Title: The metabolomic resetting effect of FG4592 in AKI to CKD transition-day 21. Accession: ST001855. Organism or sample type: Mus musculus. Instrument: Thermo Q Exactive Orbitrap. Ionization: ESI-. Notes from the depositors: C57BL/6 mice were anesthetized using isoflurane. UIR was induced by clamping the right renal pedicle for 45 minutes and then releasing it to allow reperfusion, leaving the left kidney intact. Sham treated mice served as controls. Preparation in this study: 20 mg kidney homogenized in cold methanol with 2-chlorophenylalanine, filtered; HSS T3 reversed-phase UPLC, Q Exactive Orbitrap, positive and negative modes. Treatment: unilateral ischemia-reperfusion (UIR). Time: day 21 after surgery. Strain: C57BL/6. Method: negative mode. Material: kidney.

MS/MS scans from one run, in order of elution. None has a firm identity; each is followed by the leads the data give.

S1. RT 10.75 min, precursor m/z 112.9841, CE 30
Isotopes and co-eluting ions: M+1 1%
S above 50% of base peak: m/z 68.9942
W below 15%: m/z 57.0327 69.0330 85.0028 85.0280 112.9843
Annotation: [M-H]- of C2HF3O2, probably Trifluoroacetic acid, O=C(O)C(F)(F)F.
Candidates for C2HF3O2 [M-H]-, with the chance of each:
Trifluoroacetic acid, O=C(O)C(F)(F)F 81%
other 19%
Fragment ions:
68.9942 CF3-
112.9843 precursor

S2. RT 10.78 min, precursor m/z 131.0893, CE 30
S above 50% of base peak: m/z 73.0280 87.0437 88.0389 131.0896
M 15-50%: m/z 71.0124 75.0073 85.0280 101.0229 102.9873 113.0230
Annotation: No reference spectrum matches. No formula scored well. The spectrum may be mixed.

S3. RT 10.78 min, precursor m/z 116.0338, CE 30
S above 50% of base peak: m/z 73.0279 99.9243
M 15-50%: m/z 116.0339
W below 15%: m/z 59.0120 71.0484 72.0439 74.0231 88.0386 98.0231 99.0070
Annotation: Likely formula C4H7NO3 ([M-H]-, ion C4H6NO3-). The spectrum may be mixed.

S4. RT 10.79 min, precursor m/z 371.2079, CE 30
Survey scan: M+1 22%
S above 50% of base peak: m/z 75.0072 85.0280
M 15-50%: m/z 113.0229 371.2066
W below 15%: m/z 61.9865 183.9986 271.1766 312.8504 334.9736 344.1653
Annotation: Likely formula C19H32O7 ([M-H]-, ion C19H31O7-). This scan alone may not settle the call.
Fragment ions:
75.0072 C2H3O3-
85.0280 C4H5O2-
113.0229 C5H5O3-
371.2066 precursor

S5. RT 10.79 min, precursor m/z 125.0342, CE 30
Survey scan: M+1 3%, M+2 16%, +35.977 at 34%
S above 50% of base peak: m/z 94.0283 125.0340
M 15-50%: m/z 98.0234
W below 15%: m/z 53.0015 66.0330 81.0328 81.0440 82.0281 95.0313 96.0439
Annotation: Likely formula C5H6N2O2 ([M-H]-, ion C5H5N2O2-).

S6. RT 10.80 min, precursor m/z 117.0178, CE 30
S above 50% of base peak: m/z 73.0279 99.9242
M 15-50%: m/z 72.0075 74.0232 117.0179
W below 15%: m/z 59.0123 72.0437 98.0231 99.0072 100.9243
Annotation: Composition C4H5O4-; not identified further. This scan alone may not settle the call. The spectrum may be mixed.

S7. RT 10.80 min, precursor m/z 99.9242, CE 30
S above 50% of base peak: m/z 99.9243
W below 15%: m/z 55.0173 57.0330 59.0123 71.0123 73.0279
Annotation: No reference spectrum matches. No formula scored well.

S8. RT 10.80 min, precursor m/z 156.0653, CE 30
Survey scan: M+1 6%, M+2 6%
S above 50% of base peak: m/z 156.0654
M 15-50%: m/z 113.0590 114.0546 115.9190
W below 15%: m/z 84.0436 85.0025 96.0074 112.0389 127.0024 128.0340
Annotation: Best ion formula, uncertain: C7H10NO3-.
Fragment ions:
84.0436 C4H6NO-
96.0074 C4H2NO2-
112.0389 C5H6NO2-
113.0590 C6H9O2-
114.0546 C5H8NO2-
128.0340 C5H6NO3-
156.0654 precursor

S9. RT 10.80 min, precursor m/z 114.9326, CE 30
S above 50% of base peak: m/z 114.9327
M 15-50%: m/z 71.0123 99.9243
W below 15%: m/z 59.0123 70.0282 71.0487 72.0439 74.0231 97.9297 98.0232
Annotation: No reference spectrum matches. No formula scored well. The spectrum may be mixed.

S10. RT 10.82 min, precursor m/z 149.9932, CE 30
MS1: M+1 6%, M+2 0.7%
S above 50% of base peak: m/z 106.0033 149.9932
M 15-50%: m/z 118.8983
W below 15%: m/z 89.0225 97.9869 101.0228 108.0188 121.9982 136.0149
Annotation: Likely formula C5HN3O3 ([M-H]-, ion C5N3O3-).
Candidates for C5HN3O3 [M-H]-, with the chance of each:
[1,3]oxazolo[5,4-d]pyrimidine-2,5-dione, O=C1N=CC2=NC(=O)OC2=N1 6%
[1,2]oxazolo[3,4-d]pyridazine-3,7-dione, O=C1N=NC=C2C(=O)ON=C12 5%
other 89%
Fragment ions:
106.0033 C4N3O-
121.9982 C4N3O2-
149.9932 precursor

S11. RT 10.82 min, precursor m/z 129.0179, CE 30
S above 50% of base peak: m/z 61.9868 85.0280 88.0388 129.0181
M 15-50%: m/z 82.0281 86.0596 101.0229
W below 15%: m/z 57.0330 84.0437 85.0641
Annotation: Best ion formula, uncertain: C5H5O4-. Possibly formed in the source. The spectrum may be mixed.

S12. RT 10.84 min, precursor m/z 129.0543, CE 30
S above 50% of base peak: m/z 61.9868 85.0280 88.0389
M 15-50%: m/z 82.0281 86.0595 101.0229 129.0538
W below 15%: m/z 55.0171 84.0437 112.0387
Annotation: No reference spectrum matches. No formula scored well. Small ions: 88.0389 C3H6NO2-, 55.0171 C3H3O-. The spectrum may be mixed.

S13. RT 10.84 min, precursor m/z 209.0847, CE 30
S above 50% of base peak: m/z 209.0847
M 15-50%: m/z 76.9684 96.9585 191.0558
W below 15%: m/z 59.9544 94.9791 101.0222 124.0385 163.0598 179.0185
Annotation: Best ion formula, uncertain: C8H17O4S-. The spectrum may be mixed.
Candidates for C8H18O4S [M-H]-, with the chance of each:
2-Ethylhexyl sulfate, CCCCC(CC)COS(=O)(=O)O 13%
Octyl sulfate, CCCCCCCCOS(=O)(=O)O 3%
other 84%
Fragment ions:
76.9684 CHO2S-
94.9791 CH3O3S-
96.9585 HO4S-
101.0222 C4H5O3-
209.0847 precursor

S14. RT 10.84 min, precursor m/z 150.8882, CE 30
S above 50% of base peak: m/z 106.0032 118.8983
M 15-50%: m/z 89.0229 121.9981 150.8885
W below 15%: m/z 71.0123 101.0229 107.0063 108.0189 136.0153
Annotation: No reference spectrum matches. No formula scored well. The spectrum may be mixed.

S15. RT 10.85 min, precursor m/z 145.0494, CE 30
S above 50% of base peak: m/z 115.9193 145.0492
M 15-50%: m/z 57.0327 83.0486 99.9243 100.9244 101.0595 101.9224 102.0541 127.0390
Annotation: Best ion formula, uncertain: C6H9O4-. The spectrum may be mixed.

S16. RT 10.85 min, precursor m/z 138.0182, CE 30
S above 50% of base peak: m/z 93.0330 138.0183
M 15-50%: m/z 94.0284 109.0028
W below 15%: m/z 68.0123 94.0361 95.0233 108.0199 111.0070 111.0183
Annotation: Composition C6H4NO3-; not identified further. The spectrum may be mixed.

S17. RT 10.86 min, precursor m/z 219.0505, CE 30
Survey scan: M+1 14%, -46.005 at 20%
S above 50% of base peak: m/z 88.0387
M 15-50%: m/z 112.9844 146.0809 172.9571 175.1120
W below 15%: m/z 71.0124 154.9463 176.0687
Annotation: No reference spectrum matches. No formula scored well. Small ions: 88.0387 C3H6NO2-, 71.0124 C3H3O2-.

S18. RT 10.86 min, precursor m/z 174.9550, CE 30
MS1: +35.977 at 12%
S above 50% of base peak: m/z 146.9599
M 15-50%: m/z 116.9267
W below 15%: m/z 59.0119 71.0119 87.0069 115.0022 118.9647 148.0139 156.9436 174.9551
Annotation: Likely inorganic or metal-containing ion.

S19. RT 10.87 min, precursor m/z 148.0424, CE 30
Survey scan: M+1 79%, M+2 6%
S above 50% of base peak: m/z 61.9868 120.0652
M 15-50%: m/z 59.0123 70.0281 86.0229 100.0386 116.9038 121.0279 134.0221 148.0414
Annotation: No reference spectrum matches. No formula scored well. Losses from the precursor: CH4S to 100.0386. Small ions: 86.0229 C3H4NO2-, 70.0281 C3H4NO-, 59.0123 C2H3O2-.

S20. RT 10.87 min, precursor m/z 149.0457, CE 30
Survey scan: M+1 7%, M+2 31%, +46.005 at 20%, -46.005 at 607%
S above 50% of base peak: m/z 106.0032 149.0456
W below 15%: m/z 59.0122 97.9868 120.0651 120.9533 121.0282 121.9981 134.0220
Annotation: Composition C5H9O5-; not identified further. This ion alone may not settle the call. Some main peaks are unassigned, so the spectrum may be mixed.

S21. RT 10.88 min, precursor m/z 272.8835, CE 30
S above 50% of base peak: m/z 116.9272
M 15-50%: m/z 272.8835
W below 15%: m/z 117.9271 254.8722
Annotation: Likely inorganic or metal-containing ion.

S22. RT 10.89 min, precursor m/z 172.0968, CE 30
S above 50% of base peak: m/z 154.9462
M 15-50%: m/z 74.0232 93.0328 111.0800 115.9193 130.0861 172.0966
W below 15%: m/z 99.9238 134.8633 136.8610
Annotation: Likely formula C8H15NO3 ([M-H]-, ion C8H14NO3-). The spectrum may be mixed.

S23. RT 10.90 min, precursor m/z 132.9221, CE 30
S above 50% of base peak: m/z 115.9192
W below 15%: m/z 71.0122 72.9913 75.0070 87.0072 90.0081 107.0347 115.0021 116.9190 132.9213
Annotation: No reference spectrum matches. No formula scored well. The spectrum may be mixed.

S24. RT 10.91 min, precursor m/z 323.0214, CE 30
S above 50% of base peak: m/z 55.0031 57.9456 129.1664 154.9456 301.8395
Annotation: Likely inorganic or metal-containing ion.

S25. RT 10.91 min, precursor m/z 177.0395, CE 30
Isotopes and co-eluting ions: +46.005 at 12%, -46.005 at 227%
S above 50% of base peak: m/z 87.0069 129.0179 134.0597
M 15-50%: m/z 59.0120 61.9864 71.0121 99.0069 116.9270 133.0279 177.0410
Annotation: Composition C6H9O6-; not identified further.
Fragment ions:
59.0120 C2H3O2-
71.0121 C3H3O2-
87.0069 C3H3O3-
99.0069 C4H3O3-
129.0179 C5H5O4-

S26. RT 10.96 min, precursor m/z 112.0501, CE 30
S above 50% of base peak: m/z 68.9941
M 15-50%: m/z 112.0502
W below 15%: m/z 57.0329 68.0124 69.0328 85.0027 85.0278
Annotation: Best ion formula, uncertain: C4H6N3O-. The spectrum may be mixed.

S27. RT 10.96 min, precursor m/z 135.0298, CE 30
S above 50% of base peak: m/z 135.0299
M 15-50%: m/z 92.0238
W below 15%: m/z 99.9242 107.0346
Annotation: Composition C5H3N4O-; not identified further. This scan alone may not settle the call. The spectrum may be mixed.
Fragment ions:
92.0238 C4H2N3-
107.0346 C4H3N4-
135.0299 precursor

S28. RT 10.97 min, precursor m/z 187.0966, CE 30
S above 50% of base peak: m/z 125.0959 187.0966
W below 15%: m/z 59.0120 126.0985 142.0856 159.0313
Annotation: Likely formula C9H16O4 ([M-H]-, ion C9H15O4-).
Candidates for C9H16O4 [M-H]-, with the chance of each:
Azelaic acid, O=C(O)CCCCCCCC(=O)O 16%
other 84%
Fragment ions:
59.0120 C2H3O2-
125.0959 C8H13O-
187.0966 precursor

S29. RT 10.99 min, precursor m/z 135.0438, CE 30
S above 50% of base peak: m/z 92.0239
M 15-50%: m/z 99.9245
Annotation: Likely formula C8H8O2 ([M-H]-, ion C8H7O2-). The spectrum may be mixed.

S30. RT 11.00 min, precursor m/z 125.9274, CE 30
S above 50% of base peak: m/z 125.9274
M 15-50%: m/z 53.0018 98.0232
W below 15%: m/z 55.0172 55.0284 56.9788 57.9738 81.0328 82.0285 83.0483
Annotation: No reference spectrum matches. No formula scored well. The spectrum may be mixed.
